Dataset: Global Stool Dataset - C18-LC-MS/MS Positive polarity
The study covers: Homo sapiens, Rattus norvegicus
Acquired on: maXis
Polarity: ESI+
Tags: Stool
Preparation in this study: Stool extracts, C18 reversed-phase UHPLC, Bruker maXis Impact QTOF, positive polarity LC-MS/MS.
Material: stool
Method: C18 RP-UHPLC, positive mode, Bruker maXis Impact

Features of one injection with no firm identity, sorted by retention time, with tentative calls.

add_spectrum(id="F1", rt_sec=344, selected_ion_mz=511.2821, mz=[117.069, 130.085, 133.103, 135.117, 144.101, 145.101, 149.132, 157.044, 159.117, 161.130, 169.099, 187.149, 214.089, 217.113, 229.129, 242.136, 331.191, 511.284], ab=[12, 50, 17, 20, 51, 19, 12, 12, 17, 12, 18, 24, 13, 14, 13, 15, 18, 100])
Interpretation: Ion C26H43N2O6S+, likely [M+H]+ of C26H42N2O6S; structure open. This scan alone may not settle the call.
Fragment ions: 117.069 C9H9+; 130.085 C6H12NO2+; 135.117 C10H15+; 144.101 C7H14NO2+; 145.101 C11H13+; 149.132 C11H17+; 157.044 C2H9N2O6+; 159.117 C12H15+; 214.089 C10H16NO2S+; 331.191 C17H31O4S+; 511.284 C26H43N2O6S+ (precursor)
Structure candidates for C26H42N2O6S [M+H]+, most likely first: Leukotriene d4 methyl ester, CCCCCC=CCC=CC=CC=CC(SCC(N)C(=O)NCC(=O)O)C(O)CCCC(=O)OC (0.25); other (0.75)

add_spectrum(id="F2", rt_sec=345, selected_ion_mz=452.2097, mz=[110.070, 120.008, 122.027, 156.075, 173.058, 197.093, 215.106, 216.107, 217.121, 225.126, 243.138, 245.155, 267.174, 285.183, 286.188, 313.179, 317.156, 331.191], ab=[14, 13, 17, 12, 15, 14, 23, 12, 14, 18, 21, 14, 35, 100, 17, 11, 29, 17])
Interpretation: Ion C23H34NO6S+, likely [M+H]+ of C23H33NO6S; structure open.
Fragment ions: 122.027 C3H8NO2S+; 173.058 C11H9O2+; 215.106 C14H15O2+; 217.121 C14H17O2+; 225.126 C16H17O+; 267.174 C19H23O+; 285.183 C19H25O2+; 313.179 C20H25O3+; 317.156 C19H25O2S+

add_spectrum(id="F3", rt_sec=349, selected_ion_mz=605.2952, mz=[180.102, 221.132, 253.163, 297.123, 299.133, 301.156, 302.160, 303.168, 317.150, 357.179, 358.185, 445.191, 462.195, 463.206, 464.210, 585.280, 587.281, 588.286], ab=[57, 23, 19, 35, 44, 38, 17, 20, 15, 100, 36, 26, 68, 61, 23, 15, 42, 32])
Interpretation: Ion C33H41N4O7+, likely [M+H]+ of C33H40N4O7; structure open. Likely class: Tetrapyrroles and derivatives. This scan alone may not settle the call.
Fragment ions: 221.132 C17H17+; 253.163 C11H25O6+; 297.123 C17H17N2O3+; 299.133 C12H19N4O5+; 303.168 C17H23N2O3+; 317.150 C20H19N3O+•; 357.179 C20H25N2O4+; 463.206 C26H29N3O5+•; 587.281 C33H39N4O6+

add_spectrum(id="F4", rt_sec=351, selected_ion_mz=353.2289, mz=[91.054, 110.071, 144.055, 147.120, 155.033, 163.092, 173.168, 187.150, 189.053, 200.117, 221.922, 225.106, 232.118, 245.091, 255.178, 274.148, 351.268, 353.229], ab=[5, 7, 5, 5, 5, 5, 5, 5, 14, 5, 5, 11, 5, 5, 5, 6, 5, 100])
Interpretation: Tentative composition C18H34NaO5+. Another ion of the same compound would help confirm this.

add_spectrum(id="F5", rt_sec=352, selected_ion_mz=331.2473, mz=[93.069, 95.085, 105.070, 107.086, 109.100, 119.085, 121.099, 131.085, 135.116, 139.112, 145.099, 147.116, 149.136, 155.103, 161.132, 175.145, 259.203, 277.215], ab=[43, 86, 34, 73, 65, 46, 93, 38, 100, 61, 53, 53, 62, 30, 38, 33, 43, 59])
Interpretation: Tentative composition C18H35O5+. This scan alone may not settle the call.
Fragment ions: 93.069 C7H9+; 95.085 C7H11+; 105.070 C8H9+; 109.100 C8H13+; 119.085 C9H11+; 131.085 C10H11+; 135.116 C10H15+; 139.112 C9H15O+; 147.116 C11H15+; 161.132 C12H17+; 277.215 C18H29O2+

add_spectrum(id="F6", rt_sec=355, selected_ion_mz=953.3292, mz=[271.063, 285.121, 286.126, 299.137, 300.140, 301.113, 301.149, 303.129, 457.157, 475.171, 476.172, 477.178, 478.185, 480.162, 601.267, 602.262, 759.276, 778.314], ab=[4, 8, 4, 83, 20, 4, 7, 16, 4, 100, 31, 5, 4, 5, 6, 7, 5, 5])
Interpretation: Ion C45H53N4O19+, likely [M+H]+ of C45H52N4O19; structure open.
Fragment ions: 285.121 C16H17N2O3+; 299.137 C17H19N2O3+; 303.129 C11H19N4O6+; 480.162 C26H26NO8+; 778.314 C40H48N3O13+

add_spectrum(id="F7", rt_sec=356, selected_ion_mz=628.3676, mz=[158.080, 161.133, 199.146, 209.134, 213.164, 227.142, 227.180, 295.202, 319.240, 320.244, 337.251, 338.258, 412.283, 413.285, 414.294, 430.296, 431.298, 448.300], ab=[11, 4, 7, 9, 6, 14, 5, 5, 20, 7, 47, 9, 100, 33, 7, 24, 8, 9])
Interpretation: Tentative composition C32H54NO11+. This scan alone may not settle the call.

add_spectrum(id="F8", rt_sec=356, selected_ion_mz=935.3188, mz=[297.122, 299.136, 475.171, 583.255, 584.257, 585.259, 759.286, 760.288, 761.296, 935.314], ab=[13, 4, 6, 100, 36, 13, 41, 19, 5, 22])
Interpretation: Tentative composition C45H51N4O18+.

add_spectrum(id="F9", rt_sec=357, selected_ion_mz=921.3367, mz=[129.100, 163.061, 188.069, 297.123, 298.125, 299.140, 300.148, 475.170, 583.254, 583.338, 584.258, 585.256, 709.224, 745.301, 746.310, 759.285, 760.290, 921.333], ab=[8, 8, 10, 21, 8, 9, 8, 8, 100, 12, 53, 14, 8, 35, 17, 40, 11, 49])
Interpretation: Precursor loses C6H10O5 to 759.285, C6H8O6 to 745.301.

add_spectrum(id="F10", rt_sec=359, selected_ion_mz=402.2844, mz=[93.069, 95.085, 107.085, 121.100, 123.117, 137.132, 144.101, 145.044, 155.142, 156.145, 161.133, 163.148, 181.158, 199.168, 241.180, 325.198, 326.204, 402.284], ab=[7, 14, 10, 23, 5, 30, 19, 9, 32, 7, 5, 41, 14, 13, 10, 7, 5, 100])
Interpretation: Ion C21H40NO6+, likely [M+H]+ of C21H39NO6; structure open.
Fragment ions: 93.069 C7H9+; 95.085 C7H11+; 107.085 C8H11+; 121.100 C9H13+; 137.132 C10H17+; 144.101 C7H14NO2+; 155.142 C10H19O+; 163.148 C12H19+; 181.158 C12H21O+; 199.168 C12H23O2+; 241.180 C14H25O3+; 325.198 C18H29O5+; 402.284 C21H40NO6+ (precursor)

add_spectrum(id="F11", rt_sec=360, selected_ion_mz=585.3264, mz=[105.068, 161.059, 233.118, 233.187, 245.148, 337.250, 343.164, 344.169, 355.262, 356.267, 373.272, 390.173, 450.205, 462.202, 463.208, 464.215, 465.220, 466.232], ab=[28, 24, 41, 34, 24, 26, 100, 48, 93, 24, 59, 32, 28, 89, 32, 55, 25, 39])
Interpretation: Tentative composition C30H49O11+. This scan alone may not settle the call. Some main peaks are unassigned, so the spectrum may be mixed.

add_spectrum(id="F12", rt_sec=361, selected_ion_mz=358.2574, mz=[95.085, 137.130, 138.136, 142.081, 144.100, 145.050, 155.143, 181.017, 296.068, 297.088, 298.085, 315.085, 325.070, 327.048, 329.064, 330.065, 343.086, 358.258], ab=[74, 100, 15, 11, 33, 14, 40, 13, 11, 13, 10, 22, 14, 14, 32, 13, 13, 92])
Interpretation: Tentative composition C19H36NO5+. This scan alone may not settle the call. Some main peaks are unassigned, so the spectrum may be mixed.

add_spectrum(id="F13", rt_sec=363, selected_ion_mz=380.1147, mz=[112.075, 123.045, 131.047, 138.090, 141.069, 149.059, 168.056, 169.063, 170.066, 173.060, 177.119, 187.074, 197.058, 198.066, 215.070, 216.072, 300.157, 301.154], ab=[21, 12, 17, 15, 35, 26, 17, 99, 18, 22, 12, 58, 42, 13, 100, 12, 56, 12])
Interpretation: Ion C18H22NO6S+, likely [M+H]+ of C18H21NO6S; structure open.
Fragment ions: 112.075 C6H10NO+; 138.090 C8H12NO+; 141.069 C11H9+; 149.059 C9H9O2+; 168.056 C12H8O+•; 169.063 C12H9O+; 187.074 C12H11O2+; 197.058 C13H9O2+; 198.066 C13H10O2+•; 215.070 C13H11O3+; 300.157 C18H22NO3+

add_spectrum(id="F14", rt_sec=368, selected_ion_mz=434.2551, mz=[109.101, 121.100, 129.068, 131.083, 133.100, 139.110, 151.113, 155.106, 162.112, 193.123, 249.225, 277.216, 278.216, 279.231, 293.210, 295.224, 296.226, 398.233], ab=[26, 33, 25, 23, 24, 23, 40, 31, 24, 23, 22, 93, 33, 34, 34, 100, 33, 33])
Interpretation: Precursor loses 2 H2O to 398.233. By mass alone: 155.106 C9H15O2+, 133.100 C10H13+, 109.101 C8H13+.

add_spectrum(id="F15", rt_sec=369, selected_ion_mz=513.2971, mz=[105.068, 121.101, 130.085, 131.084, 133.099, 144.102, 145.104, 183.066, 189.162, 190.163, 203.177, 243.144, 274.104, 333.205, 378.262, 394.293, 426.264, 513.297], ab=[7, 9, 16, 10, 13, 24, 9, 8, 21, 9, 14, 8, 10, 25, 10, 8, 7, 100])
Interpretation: Tentative composition C26H45N2O6S+.
Fragment ions: 121.101 C9H13+; 130.085 C6H12NO2+; 131.084 C10H11+; 144.102 C7H14NO2+; 183.066 C12H9NO+•; 189.162 C14H21+; 203.177 C15H23+; 333.205 C20H29O4+; 378.262 C22H36NO4+; 394.293 C23H40NO4+; 426.264 C23H40NO4S+; 513.297 C26H45N2O6S+ (precursor)
Structure candidates for C26H44N2O6S [M+H]+, most likely first: CCCCCCCC=CC=CC=CC(CC(=O)OC(CC(=O)[O-])C[N+](C)(C)C)SCC(N)C(=O)O (in silico) (0.15); other (0.85)

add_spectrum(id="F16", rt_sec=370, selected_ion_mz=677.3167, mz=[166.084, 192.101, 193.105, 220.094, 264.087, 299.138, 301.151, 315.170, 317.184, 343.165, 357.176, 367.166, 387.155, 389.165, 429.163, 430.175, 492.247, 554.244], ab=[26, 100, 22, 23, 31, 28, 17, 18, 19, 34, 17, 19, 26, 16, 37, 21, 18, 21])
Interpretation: Tentative composition C36H45N4O9+.
Fragment ions: 166.084 C7H10N4O+•; 192.101 C11H14NO2+; 264.087 C13H14NO5+; 299.138 C17H19N2O3+; 315.170 C18H23N2O3+; 317.184 C18H25N2O3+; 343.165 C19H23N2O4+; 357.176 C15H25N4O6+; 387.155 C20H23N2O6+; 389.165 C15H25N4O8+; 429.163 C22H25N2O7+; 430.175 C25H24N3O4+; 492.247 C28H34N3O5+

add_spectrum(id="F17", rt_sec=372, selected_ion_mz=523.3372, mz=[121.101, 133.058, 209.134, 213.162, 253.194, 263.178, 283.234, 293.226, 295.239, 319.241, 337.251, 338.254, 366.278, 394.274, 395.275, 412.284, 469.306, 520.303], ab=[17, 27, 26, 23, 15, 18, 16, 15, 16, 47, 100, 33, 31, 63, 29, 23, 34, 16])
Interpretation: Ion C28H47N2O7+, likely [M+H]+ of C28H46N2O7; structure open.

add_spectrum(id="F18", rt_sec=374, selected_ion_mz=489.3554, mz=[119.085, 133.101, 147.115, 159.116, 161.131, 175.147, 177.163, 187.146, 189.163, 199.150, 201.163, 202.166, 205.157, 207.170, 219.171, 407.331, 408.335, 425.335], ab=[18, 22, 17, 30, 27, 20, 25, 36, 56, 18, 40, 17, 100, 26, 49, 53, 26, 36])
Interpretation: [M+H]+ of C30H48O5; probably euscaphic acid, CC1CCC2(C(=O)O)CCC3(C)C(=CCC4C5(C)CC(O)C(O)C(C)(C)C5CCC43C)C2C1(C)O or a near isomer. Likely class: Prenol lipids.
Fragment ions: 119.085 C9H11+; 133.101 C10H13+; 147.115 C11H15+; 159.116 C12H15+; 161.131 C12H17+; 175.147 C13H19+; 177.163 C13H21+; 189.163 C14H21+; 201.163 C15H21+; 205.157 C14H21O+; 407.331 C29H43O+
Structure candidates for C30H48O5 [M+H]+, most likely first: euscaphic acid, CC1CCC2(C(=O)O)CCC3(C)C(=CCC4C5(C)CC(O)C(O)C(C)(C)C5CCC43C)C2C1(C)O (0.24); arjunic acid, CC1(C)CCC2(C(=O)O)CCC3(C)C(=CCC4C5(C)CC(O)C(O)C(C)(C)C5CCC43C)C2C1O (0.07); CC(C(=O)O)C1(O)CCC2C3=CCC4C5(C)CC(O)C(O)C(C)(C)C5CCC4(C)C3(C)CCC21C (0.04); CC1(C)CCC2(C(=O)O)CCC3(C)C(=CCC4C5(C)CC(O)C(O)C(C)(C)C5CCC43C)C2(O)C1 (0.04); other (0.61)

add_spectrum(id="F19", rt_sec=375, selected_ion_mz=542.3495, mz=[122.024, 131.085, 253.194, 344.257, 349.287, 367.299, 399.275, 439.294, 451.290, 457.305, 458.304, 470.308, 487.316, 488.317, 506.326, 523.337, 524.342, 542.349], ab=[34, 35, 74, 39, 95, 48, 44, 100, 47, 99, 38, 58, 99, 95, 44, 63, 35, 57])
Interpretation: Ion C29H52NO6S+, likely [M+H]+ of C29H51NO6S; structure open. Likely class: Steroids and steroid derivatives. This scan alone may not settle the call.
Fragment ions: 122.024 C6H4NO2+; 131.085 C10H11+; 253.194 C19H25+; 344.257 C22H34NO2+; 349.287 C26H37+; 470.308 C29H44NO2S+; 488.317 C29H46NO3S+; 506.326 C29H48NO4S+; 542.349 C29H52NO6S+ (precursor)

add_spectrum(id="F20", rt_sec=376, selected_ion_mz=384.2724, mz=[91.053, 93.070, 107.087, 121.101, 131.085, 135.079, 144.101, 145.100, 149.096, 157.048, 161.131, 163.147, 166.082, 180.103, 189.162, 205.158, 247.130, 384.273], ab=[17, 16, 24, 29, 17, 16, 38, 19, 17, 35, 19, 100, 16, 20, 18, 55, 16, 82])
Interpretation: Composition C21H38NO5+; not identified further. This scan alone may not settle the call.
Fragment ions: 91.053 C7H7+; 93.070 C7H9+; 121.101 C9H13+; 131.085 C10H11+; 135.079 C9H11O+; 144.101 C7H14NO2+; 145.100 C11H13+; 149.096 C10H13O+; 157.048 C7H9O4+; 163.147 C12H19+; 189.162 C14H21+; 205.158 C14H21O+; 384.273 C21H38NO5+ (precursor)

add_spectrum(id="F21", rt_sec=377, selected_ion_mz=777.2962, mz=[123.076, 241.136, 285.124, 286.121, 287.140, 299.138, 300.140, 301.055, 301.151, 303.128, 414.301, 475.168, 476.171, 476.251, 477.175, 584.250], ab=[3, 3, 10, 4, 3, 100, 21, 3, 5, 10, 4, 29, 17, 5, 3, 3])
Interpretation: Ion C39H45N4O13+, likely [M+H]+ of C39H44N4O13; structure open. Likely class: Tetrapyrroles and derivatives.
Fragment ions: 286.121 C20H16NO+; 299.138 C17H19N2O3+; 475.168 C23H27N2O9+; 476.251 C28H34N3O4+

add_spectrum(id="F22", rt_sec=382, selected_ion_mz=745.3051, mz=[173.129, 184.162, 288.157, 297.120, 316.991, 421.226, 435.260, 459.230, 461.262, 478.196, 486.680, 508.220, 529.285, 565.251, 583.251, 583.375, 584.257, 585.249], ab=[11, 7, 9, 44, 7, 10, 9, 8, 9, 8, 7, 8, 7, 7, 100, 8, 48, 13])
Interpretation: Precursor loses C6H10O5 to 583.251.

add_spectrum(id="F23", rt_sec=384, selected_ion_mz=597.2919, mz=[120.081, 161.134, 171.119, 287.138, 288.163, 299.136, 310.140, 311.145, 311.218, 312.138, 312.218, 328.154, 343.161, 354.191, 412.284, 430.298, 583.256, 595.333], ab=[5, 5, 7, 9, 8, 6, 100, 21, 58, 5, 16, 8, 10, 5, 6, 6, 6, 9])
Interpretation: Tentatively Feruperin, COc1cc(C=CC=CC(=O)N2CCCCC2)ccc1O (C17H21NO3, [2M+Na]+). Likely class: Phenols. Another ion of the same compound would help confirm this.
Fragment ions: 120.081 C8H10N+; 310.140 C17H21NNaO3+; 312.138 C22H18NO+; 328.154 C19H22NO4+; 343.161 C17H24N2NaO4+; 412.284 C26H38NO3+

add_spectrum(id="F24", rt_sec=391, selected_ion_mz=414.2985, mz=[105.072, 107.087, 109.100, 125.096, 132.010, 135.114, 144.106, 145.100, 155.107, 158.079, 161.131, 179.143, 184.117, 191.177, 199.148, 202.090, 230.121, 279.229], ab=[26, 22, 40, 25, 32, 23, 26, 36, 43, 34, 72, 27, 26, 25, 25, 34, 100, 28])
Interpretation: Tentative composition C26H40NO3+. This scan alone may not settle the call. Some main peaks are unassigned, so the spectrum may be mixed.

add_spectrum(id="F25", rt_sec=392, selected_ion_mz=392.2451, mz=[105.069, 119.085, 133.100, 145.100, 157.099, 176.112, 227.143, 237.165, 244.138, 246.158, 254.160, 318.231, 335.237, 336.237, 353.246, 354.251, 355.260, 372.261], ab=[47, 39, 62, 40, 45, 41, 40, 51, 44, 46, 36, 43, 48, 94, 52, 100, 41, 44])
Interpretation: By mass alone: 145.100 C11H13+, 119.085 C9H11+, 105.069 C8H9+.
